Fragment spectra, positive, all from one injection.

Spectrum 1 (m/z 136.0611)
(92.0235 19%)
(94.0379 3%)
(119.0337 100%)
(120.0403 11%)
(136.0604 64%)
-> Tentative composition C5H6N5+. This scan alone may not settle the call. RT 16 s.

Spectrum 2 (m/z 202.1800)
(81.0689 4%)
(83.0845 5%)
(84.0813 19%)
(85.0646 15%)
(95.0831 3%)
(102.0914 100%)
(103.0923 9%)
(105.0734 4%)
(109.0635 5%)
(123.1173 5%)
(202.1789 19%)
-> Composition C11H24NO2+; not identified further. This scan alone may not settle the call. Confidence 0.96. RT 20 s.
Candidates for C11H23NO2 [M+H]+, with the chance of each: 0.21 4-Hydroxy-1-(2-hydroxyethyl)-2,2,6,6-tetramethylpiperidine, CC1(C)CC(O)CC(C)(C)N1CCO; 0.79 something else

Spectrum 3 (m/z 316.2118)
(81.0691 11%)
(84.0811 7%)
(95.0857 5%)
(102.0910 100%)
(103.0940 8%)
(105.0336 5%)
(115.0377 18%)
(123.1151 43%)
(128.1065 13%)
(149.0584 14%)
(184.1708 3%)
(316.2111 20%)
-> Likely formula C16H29NO5 ([M+H]+, ion C16H30NO5+). This scan alone may not settle the call. Confidence 0.83. RT 136 s.
Candidates for C16H29NO5 [M+H]+, with the chance of each: 0.17 COC(=O)CCC(=O)OCCN1C(C)(C)CC(O)CC1(C)C; 0.04 COC(=O)CCC(=O)OC1CC(C)(C)N(CCO)C(C)(C)C1 (in silico); 0.79 something else

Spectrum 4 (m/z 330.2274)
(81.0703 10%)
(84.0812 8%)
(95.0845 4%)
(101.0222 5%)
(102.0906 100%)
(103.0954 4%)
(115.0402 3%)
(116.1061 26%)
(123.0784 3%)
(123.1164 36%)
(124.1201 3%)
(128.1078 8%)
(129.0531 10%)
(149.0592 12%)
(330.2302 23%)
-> Likely formula C17H31NO5 ([M+H]+, ion C17H32NO5+). Confidence 0.77. RT 157 s.
Candidates for C17H31NO5 [M+H]+, with the chance of each: 0.19 CCOC(=O)CCC(=O)OC1CC(C)(C)N(CCO)C(C)(C)C1 (in silico); 0.81 something else

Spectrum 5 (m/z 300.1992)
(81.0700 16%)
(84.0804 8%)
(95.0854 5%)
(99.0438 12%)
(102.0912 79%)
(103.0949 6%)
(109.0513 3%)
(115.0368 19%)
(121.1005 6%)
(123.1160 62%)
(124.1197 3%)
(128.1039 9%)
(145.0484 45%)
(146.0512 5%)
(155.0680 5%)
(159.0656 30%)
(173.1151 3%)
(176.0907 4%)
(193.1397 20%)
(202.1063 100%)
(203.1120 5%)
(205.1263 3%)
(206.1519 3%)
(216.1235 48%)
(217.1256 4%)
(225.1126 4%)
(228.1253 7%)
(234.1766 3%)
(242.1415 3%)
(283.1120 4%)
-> Likely magnesium adduct ion: MgC12H31NO4Na+. Confidence 0.56. RT 159 s.

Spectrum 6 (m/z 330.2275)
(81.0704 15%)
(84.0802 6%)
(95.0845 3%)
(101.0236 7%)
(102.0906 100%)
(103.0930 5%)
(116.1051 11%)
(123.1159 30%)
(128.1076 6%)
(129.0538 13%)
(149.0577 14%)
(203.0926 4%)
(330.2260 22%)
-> Likely formula C17H31NO5 ([M+H]+, ion C17H32NO5+). Class: Fatty Acyls. Confidence 0.87. RT 159 s.
Candidates for C17H31NO5 [M+H]+, with the chance of each: 0.20 CCOC(=O)CCC(=O)OC1CC(C)(C)N(CCO)C(C)(C)C1 (in silico); 0.03 CCOC(=O)CCC(=O)OC(C)N1C(C)(C)CC(O)CC1(C)C; 0.77 something else

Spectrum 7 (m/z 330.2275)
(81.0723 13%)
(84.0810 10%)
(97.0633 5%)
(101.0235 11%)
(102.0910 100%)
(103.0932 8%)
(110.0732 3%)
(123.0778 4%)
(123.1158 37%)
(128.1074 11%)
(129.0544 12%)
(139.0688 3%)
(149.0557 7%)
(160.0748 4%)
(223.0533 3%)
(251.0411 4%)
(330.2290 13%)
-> Fragments: 129.0544 C6H9O3+, 123.1158 C9H15+, 102.0910 C5H12NO+. Likely formula C17H31NO5 ([M+H]+, ion C17H32NO5+). Class: Fatty Acyls. Confidence 0.88. RT 163 s.
Candidates for C17H31NO5 [M+H]+, with the chance of each: 0.20 CCOC(=O)CCC(=O)OC1CC(C)(C)N(CCO)C(C)(C)C1 (in silico); 0.03 CCOC(=O)CCC(=O)OC(C)N1C(C)(C)CC(O)CC1(C)C; 0.77 something else

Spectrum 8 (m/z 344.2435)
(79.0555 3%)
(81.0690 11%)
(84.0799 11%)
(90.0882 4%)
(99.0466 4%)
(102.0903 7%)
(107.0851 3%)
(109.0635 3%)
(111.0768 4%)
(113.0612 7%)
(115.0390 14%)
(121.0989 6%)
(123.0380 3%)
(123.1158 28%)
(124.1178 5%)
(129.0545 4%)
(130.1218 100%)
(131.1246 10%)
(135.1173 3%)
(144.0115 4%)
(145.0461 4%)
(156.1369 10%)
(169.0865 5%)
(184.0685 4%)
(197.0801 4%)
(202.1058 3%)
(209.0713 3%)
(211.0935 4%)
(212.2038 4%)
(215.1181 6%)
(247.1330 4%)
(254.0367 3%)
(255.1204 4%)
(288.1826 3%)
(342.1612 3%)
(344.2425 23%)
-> Tentative composition C18H34NO5+. This scan alone may not settle the call. Confidence 0.75. RT 173 s.

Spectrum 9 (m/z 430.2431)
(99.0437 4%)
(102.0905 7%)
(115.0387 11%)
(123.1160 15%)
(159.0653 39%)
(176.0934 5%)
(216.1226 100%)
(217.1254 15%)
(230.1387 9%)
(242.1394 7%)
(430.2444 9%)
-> Assigned ions: 216.1226 C10H18NO4+, 159.0653 C7H11O4+, 123.1160 C9H15+. [M+H]+ of C21H35NO8, probably COC(=O)CCC(=O)OCCN1C(C)(C)CC(OC(=O)CCC(=O)OC)CC1(C)C. Confidence 0.78. RT 175 s.
Candidates for C21H35NO8 [M+H]+, with the chance of each: 0.78 COC(=O)CCC(=O)OCCN1C(C)(C)CC(OC(=O)CCC(=O)OC)CC1(C)C; 0.22 something else

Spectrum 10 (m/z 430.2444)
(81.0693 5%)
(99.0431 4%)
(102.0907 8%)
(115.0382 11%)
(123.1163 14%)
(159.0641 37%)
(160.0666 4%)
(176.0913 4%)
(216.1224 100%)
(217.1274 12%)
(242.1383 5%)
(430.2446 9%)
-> [M+H]+ of C21H35NO8, probably COC(=O)CCC(=O)OCCN1C(C)(C)CC(OC(=O)CCC(=O)OC)CC1(C)C. Confidence 0.78. RT 176 s.
Candidates for C21H35NO8 [M+H]+, with the chance of each: 0.78 COC(=O)CCC(=O)OCCN1C(C)(C)CC(OC(=O)CCC(=O)OC)CC1(C)C; 0.22 something else

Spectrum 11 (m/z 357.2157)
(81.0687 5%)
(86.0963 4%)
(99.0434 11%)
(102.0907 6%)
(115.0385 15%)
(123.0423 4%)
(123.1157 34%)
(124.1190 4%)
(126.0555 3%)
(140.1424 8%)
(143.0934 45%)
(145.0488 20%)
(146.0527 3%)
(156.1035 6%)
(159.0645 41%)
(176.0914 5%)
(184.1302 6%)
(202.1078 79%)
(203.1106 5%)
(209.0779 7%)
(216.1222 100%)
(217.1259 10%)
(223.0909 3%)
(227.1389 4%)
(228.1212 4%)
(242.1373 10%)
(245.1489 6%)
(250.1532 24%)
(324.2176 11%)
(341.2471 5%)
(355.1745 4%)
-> Likely magnesium adduct ion: MgC17H34N2O2Cl+. Confidence 0.51. RT 177 s.

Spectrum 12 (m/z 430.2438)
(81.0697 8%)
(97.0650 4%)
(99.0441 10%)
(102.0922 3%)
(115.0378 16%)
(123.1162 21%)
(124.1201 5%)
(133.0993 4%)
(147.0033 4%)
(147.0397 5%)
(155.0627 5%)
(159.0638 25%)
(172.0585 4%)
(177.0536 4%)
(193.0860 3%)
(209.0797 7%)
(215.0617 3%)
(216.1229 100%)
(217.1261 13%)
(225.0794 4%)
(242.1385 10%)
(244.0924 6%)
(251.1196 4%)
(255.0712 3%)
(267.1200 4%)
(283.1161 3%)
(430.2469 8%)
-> Peaks explained: 216.1229 C10H18NO4+, 159.0638 C7H11O4+. [M+H]+ of C21H35NO8, probably COC(=O)CCC(=O)OCCN1C(C)(C)CC(OC(=O)CCC(=O)OC)CC1(C)C. Confidence 0.76. RT 179 s.
Candidates for C21H35NO8 [M+H]+, with the chance of each: 0.76 COC(=O)CCC(=O)OCCN1C(C)(C)CC(OC(=O)CCC(=O)OC)CC1(C)C; 0.24 something else

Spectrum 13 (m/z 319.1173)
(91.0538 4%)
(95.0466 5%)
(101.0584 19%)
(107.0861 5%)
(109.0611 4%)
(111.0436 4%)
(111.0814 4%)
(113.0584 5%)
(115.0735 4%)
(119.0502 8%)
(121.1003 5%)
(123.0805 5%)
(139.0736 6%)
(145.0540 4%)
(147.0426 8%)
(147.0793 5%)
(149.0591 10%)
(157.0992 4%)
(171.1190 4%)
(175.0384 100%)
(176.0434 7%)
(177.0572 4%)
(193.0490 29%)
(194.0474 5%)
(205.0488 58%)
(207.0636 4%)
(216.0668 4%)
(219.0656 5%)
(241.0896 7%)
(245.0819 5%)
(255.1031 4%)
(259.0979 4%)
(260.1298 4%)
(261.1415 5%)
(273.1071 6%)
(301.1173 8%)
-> Assigned ions: 205.0488 C11H9O4+, 193.0490 C10H9O4+, 175.0384 C10H7O3+, 101.0584 C5H9O2+. Likely formula C17H18O6 ([M+H]+, ion C17H19O6+). Confidence 0.74. RT 221 s.
Candidates for C17H18O6 [M+H]+, with the chance of each: 0.10 CC(=CCc1c(O)c2c(c(C)c1C=O)COC2=O)CCC(=O)O; 0.90 something else

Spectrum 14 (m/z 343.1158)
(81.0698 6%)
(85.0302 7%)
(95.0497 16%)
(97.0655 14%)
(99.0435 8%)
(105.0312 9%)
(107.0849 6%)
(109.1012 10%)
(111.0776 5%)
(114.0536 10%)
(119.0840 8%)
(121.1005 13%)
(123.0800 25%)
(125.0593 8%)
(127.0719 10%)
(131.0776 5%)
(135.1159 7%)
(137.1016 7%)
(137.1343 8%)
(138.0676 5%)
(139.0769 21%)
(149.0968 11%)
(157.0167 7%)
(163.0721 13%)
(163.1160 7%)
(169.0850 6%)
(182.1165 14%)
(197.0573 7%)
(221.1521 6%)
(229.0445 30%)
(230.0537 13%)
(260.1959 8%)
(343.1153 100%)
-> Composition C17H20NaO6+; not identified further. This scan alone may not settle the call. Confidence 0.96. RT 239 s.

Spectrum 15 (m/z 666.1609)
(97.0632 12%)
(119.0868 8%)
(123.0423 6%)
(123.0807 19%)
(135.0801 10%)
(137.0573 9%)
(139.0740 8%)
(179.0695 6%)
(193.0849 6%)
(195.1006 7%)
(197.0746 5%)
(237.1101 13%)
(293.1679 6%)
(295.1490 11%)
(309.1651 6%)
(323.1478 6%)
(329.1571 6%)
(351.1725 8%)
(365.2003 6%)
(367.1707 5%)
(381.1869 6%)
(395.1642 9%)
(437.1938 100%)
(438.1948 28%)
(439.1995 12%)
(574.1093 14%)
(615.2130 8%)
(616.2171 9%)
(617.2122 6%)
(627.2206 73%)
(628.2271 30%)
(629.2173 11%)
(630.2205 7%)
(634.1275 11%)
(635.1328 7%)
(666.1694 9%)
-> Tentative composition C36H28NO12+. This ion alone may not settle the call. RT 273 s.

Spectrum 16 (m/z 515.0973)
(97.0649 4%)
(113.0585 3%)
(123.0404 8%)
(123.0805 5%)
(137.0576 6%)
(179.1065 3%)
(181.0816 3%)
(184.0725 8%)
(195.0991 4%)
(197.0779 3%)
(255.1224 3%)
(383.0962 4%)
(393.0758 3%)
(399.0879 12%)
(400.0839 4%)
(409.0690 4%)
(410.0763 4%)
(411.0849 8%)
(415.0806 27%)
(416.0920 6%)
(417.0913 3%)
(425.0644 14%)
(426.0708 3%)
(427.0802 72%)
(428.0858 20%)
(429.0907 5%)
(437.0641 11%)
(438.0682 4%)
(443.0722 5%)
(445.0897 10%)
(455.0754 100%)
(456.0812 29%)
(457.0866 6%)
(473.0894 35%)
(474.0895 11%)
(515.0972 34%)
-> Likely formula C28H18O10 ([M+H]+, ion C28H19O10+). Confidence 0.87. RT 274 s.
Candidates for C28H18O10 [M+H]+, with the chance of each: 0.06 CC(=O)OC1C2C(=O)c3c(C)cc(O)c4c3C1(COC4=O)C1=C2c2c(C)cc(O)c3c(=O)occ(c23)C1=O (in silico); 0.05 CC(=O)OC1C2C(=O)c3c(C)cc(O)c4c3C1(COC4=O)c1c2c2c(C)cc(=O)c3coc(O)c(c1=O)c23 (in silico); 0.89 something else

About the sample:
Source: Trichosporiella cerebriformis
Acquired on: impact HD
Preparation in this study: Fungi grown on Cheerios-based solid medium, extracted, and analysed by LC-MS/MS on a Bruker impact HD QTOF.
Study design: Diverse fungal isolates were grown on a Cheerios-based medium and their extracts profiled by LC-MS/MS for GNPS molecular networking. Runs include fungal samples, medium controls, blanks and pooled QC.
Medium: Cheerios-based medium
Material: fungal culture extract
Study: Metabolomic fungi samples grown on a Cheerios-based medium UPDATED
